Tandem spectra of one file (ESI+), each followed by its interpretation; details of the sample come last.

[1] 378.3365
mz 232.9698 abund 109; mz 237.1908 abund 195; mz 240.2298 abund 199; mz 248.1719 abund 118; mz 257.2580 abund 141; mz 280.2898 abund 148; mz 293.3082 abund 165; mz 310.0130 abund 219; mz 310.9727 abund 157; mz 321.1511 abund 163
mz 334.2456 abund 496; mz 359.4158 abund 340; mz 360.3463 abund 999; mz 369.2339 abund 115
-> The ion is C22H45NNaO2+. This ion alone may not settle the call. Much of the strong signal is not assigned to this ion. Retention time: 30.7 min.

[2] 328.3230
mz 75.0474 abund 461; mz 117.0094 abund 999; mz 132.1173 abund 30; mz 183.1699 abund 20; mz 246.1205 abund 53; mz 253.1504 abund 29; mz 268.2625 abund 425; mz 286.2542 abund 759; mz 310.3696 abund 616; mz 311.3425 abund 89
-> The ion is C20H42NO2+. Much of the strong signal is not assigned to this ion. Retention time: 30.6 min.

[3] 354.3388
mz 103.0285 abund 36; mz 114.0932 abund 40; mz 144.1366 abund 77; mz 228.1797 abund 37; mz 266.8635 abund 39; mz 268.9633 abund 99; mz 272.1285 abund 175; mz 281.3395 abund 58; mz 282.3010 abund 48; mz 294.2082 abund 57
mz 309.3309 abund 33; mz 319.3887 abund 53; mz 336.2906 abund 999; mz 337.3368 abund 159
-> The ion is C22H44NO2+. A better scan would help confirm this. Much of the strong signal is not assigned to this ion. Retention time: 30.6 min.

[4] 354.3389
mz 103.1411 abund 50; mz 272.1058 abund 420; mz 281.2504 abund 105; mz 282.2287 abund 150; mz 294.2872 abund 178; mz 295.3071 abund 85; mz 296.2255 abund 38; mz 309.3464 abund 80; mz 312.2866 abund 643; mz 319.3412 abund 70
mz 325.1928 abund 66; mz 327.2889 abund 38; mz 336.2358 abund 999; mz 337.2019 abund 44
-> Best ion formula, uncertain: C22H44NO2+. Much of the strong signal is not assigned to this ion. Retention time: 30.7 min.

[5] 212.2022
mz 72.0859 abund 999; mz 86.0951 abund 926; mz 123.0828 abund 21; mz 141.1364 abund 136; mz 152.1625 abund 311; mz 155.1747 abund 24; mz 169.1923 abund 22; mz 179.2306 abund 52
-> Best ion formula, uncertain: C13H26NO+. A better scan would help confirm this. Much of the strong signal is not assigned to this ion. Retention time: 30.6 min.

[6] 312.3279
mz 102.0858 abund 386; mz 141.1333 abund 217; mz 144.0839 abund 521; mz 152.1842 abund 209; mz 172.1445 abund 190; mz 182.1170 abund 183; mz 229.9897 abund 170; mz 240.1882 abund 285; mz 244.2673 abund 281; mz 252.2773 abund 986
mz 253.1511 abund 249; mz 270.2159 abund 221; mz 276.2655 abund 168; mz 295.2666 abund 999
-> Best ion formula, uncertain: C20H42NO+. A better scan would help confirm this. Much of the strong signal is not assigned to this ion. Retention time: 30.6 min.

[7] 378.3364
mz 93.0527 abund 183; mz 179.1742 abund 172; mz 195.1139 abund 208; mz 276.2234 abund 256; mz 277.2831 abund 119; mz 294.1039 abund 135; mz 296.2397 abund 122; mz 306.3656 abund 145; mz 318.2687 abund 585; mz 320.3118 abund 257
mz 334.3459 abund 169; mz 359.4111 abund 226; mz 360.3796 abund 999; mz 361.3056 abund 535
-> Best ion formula, uncertain: C22H45NNaO2+. This ion alone may not settle the call. Much of the strong signal is not assigned to this ion. Retention time: 30.5 min.

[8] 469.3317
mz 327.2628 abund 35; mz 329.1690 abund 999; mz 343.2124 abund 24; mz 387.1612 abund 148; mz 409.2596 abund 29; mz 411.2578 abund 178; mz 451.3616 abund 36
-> Best ion formula, uncertain: C28H46NaO4+. A better scan would help confirm this. Retention time: 30.7 min.

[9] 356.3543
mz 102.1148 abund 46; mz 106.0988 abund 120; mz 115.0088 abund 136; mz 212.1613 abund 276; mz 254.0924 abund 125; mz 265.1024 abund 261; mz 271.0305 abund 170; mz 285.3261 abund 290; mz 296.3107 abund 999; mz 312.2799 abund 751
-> The ion is C22H46NO2+. Much of the strong signal is not assigned to this ion. Retention time: 30.8 min.

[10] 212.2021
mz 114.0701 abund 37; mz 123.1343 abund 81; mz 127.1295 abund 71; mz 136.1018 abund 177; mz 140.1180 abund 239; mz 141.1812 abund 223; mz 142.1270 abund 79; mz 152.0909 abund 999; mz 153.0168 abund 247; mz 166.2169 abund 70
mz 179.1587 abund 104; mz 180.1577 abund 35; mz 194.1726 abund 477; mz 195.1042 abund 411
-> Best ion formula, uncertain: C13H26NO+. Much of the strong signal is not assigned to this ion. Retention time: 30.7 min.

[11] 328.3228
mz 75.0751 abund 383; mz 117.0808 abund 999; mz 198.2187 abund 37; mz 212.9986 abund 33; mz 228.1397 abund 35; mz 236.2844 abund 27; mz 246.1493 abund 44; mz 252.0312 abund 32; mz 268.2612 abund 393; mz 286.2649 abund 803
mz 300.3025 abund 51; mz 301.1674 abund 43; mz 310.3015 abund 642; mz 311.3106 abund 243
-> Best ion formula, uncertain: C20H42NO2+. Much of the strong signal is not assigned to this ion. Retention time: 30.8 min.

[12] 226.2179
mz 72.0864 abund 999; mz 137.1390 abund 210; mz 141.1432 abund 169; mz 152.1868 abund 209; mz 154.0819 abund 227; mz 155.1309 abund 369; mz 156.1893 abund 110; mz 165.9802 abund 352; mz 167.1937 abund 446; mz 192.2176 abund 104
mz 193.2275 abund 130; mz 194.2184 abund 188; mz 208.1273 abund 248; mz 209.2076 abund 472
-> Best ion formula, uncertain: C14H28NO+. A better scan would help confirm this. Much of the strong signal is not assigned to this ion. Retention time: 30.6 min.

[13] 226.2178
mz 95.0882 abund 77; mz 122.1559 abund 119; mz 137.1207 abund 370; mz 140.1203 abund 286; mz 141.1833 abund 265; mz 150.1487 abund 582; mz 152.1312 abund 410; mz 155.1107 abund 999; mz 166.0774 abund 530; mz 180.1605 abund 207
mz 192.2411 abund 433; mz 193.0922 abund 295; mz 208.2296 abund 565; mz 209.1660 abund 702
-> Best ion formula, uncertain: C14H28NO+. A better scan would help confirm this. Much of the strong signal is not assigned to this ion. Retention time: 30.8 min.

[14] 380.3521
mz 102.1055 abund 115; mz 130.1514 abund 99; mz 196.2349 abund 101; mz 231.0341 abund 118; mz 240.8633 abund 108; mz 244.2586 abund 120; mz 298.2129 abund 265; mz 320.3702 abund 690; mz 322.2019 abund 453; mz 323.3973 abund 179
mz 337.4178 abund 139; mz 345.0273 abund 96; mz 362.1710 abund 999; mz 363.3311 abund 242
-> Best ion formula, uncertain: C22H47NNaO2+. This ion alone may not settle the call. Retention time: 30.6 min.

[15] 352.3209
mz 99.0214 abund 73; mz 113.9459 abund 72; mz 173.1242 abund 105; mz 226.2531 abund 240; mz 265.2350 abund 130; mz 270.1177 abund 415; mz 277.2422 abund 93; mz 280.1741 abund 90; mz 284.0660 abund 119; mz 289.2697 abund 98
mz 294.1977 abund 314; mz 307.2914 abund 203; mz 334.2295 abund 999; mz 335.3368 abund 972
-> Best ion formula, uncertain: C20H43NNaO2+. This ion alone may not settle the call. Much of the strong signal is not assigned to this ion. Retention time: 30.6 min.

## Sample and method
Source: Homo sapiens
Acquired on: LTQ Orbitrap Velos
Material: cells
Treatment: empty vector control (PLVX)
Strain: HEK293T
Time: 48 h
Study: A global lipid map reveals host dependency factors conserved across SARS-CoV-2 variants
